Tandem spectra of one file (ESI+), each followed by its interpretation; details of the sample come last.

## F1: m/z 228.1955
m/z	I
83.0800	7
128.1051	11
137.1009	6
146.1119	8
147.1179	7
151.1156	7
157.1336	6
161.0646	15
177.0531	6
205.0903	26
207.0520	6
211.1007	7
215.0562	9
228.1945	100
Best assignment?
Best ion formula, uncertain: C13H26NO2+. tR 2.5 min.

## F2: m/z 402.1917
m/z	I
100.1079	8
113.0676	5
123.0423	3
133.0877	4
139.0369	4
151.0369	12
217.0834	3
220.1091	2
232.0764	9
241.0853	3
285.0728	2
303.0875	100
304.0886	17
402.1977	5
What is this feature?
No formula scored well. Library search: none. tR 2.6 min.

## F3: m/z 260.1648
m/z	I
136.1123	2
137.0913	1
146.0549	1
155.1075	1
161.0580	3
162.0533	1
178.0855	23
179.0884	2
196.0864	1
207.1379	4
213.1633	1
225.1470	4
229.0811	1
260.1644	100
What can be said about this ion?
C16H22NO2+; most likely C16H21NO2 as [M+H]+. No structure assigned. Confidence 0.83. tR 2.8 min.
Annotated peaks: 260.1644: precursor; 207.1379: C13H19O2+ (loss of C3H3N); 178.0855: C10H12NO2+ (loss of C6H10); 162.0533: C9H8NO2+ (loss of C7H14); 161.0580: C10H9O2+ (loss of C6H13N); 155.1075: C9H15O2+; 136.1123: C9H14N+

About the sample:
Species: Homo sapiens
Instrument: maXis
Study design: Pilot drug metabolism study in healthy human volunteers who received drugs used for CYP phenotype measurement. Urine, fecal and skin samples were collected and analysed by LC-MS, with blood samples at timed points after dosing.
Sample: material: skin; clinical group: healthy
Title: DrugMetabolism
